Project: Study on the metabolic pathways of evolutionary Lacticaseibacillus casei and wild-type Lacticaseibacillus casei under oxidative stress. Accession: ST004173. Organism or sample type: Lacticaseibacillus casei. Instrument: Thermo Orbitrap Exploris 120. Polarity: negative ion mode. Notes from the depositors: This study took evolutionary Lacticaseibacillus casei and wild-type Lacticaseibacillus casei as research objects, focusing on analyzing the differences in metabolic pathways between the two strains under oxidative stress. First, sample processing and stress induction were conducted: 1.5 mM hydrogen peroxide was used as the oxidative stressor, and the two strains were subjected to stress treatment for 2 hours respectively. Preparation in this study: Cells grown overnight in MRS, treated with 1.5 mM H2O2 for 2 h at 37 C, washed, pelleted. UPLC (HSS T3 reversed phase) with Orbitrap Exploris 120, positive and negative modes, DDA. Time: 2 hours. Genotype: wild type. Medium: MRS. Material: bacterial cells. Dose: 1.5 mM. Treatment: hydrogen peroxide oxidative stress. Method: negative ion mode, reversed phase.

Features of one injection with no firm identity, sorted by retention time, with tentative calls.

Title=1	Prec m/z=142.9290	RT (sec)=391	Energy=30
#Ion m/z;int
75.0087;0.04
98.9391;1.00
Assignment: Reads as inorganic or metal-containing ion.

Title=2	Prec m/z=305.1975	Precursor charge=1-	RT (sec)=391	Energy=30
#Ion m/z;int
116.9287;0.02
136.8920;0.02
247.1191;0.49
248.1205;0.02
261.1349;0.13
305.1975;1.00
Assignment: Best ion formula, uncertain: C15H29O6-. This ion alone may not settle the call.
Peak formulas, by exact mass: m/z 247.1191 C11H19O6- (loss of C4H10); m/z 261.1349 C12H21O6- (loss of C3H8); m/z 305.1975 C15H29O6- precursor

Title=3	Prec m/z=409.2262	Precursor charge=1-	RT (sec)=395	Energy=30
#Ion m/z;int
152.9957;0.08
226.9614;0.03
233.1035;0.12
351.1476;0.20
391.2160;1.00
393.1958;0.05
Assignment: Precursor loses H2O to 391.2160. Ranked ion formulas (unconfirmed): C21H34N2O4P- (51% of fragment height); C19H37O7S- (61% of fragment height). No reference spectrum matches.

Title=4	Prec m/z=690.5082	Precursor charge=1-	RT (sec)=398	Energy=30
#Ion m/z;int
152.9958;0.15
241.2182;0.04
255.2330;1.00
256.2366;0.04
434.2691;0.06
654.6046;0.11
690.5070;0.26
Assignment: Ion C37H73NO8P-, likely [M-H]- of C37H74NO8P; structure open. Likely class: Glycerophospholipids.
Peak formulas, by exact mass: m/z 152.9958 C3H6O5P-; m/z 241.2182 C15H29O2-; m/z 255.2330 C16H31O2-; m/z 690.5070 C37H73NO8P- precursor
Candidates for C37H74NO8P [M-H]-, with the chance of each: LNAPE 16:0/N-16:0, CCCCCCCCCCCCCCCC(=O)NCCOP(=O)(O)OCC(O)COC(=O)CCCCCCCCCCCCCCC (0.22); CCCCCCCCCCCCCCCC(=O)OCC(COC(=O)CCCCCCCCCCCCCCC)OP(=O)(O)OCCN (0.06); something else (0.72)

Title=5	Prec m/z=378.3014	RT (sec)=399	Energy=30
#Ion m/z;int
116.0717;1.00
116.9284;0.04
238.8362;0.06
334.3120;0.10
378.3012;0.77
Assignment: A weak lead: FA 18:2 amide of valine, C23H41NO3, [M-H]-.
Peak formulas, by exact mass: m/z 116.0717 C5H10NO2-; m/z 334.3120 C22H40NO- (loss of CO2); m/z 378.3012 C23H40NO3- precursor

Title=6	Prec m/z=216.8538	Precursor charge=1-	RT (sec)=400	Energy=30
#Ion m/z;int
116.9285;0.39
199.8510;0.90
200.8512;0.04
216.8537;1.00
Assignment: Reads as inorganic or metal-containing ion.

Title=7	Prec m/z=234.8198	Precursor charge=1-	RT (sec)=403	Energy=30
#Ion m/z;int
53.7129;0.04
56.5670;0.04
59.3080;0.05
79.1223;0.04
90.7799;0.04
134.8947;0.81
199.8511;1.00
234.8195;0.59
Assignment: Reads as inorganic or metal-containing ion.

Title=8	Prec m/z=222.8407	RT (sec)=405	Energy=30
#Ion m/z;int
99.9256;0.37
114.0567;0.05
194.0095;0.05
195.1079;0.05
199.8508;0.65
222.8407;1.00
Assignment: Reads as inorganic or metal-containing ion.

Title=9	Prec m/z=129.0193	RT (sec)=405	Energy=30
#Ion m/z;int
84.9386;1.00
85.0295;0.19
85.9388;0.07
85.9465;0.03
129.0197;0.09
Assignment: Ion C5H5O4-, likely [M-H]- of C5H6O4; structure open. Some main peaks are unassigned, so the spectrum may be mixed. The spectrum may be mixed.

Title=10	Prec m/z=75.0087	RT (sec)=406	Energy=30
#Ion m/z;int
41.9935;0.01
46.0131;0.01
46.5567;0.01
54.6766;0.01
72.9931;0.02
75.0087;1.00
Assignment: Ion C2H3O3-, likely [M-H]- of C2H4O3; structure open.

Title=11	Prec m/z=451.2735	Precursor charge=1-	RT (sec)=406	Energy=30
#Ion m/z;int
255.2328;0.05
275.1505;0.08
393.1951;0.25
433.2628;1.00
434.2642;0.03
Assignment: Precursor loses H2O to 433.2628. Ranked ion formulas (unconfirmed): C22H43O7S- (87% of fragment height); C24H40N2O4P- (75% of fragment height). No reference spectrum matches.

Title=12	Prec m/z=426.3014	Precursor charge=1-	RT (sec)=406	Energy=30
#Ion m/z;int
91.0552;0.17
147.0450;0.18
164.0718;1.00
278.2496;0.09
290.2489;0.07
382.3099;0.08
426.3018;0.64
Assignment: A weak lead: FA 18:2 amide of phenylalanine, C27H41NO3, [M-H]-.
Peak formulas, by exact mass: m/z 91.0552 C7H7-; m/z 147.0450 C9H7O2-; m/z 164.0718 C9H10NO2-; m/z 278.2496 C18H32NO-; m/z 290.2489 C19H32NO-; m/z 426.3018 C27H40NO3- precursor

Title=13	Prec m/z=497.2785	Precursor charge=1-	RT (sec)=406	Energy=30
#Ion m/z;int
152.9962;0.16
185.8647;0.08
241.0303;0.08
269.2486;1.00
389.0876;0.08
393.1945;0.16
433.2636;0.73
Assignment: Ranked ion formulas (unconfirmed): C25H42N2O6P- (84% of fragment height). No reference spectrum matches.

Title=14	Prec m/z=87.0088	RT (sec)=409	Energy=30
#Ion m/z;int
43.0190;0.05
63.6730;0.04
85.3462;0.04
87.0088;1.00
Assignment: Ion formula C3H3O3-; adduct and structure open. A better scan would help confirm this.

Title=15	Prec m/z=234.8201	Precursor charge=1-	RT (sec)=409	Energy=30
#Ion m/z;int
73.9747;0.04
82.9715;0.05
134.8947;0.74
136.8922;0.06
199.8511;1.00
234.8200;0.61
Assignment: Reads as inorganic or metal-containing ion. A better scan would help confirm this.
